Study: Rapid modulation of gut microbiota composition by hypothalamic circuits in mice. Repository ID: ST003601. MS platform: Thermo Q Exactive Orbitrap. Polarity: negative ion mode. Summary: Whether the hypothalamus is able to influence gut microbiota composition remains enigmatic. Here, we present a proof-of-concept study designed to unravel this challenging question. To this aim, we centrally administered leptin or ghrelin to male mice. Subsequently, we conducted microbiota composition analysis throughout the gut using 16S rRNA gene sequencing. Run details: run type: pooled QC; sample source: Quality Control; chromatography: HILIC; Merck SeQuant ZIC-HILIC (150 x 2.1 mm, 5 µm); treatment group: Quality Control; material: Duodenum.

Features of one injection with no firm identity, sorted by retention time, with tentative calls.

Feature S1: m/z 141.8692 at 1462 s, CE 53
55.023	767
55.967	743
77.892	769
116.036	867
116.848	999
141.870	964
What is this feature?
Likely inorganic or metal-containing ion. Estimated probability 0.65.

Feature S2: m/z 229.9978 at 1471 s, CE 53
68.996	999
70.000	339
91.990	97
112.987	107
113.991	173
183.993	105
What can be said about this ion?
Ion formula probably C4H3F6O4-. The selected precursor is its M+1 isotope peak. Estimated probability 0.78.

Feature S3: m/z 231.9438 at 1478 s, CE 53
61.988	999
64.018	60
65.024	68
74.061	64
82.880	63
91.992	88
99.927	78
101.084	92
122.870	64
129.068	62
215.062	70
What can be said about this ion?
Unassigned.

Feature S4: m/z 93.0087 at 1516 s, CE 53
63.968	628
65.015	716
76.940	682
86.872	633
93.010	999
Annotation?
Likely inorganic or metal-containing ion. Estimated probability 0.65.

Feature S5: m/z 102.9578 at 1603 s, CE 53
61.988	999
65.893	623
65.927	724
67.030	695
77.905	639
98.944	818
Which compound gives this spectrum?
Likely inorganic or metal-containing ion. Estimated probability 0.65.

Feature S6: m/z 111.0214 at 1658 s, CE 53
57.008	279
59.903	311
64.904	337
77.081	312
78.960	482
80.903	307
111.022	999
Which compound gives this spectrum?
Likely inorganic or metal-containing ion. Estimated probability 0.65.

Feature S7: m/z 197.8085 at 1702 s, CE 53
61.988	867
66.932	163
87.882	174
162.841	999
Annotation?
Likely inorganic or metal-containing ion. Estimated probability 0.65.

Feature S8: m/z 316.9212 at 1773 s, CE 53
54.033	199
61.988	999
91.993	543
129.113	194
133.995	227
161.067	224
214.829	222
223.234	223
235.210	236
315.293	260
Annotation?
Ion formula probably C7H8ClO6P2S-. This scan alone may not settle the call. Much of the strong signal is not assigned to this ion.

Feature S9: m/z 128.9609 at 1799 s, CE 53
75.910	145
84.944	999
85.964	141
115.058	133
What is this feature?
Likely inorganic or metal-containing ion. Estimated probability 0.65. The spectrum may be mixed.

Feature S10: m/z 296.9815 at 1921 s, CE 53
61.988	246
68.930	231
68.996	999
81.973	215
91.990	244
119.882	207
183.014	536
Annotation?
The ion is C5H4F6NaO6-. Another ion of the same compound would help confirm this.

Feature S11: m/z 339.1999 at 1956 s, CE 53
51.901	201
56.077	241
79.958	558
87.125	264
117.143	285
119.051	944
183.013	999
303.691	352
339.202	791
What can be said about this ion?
Reads as calcium adduct ion (CaC13H35N2O3S-). Estimated probability 0.50.
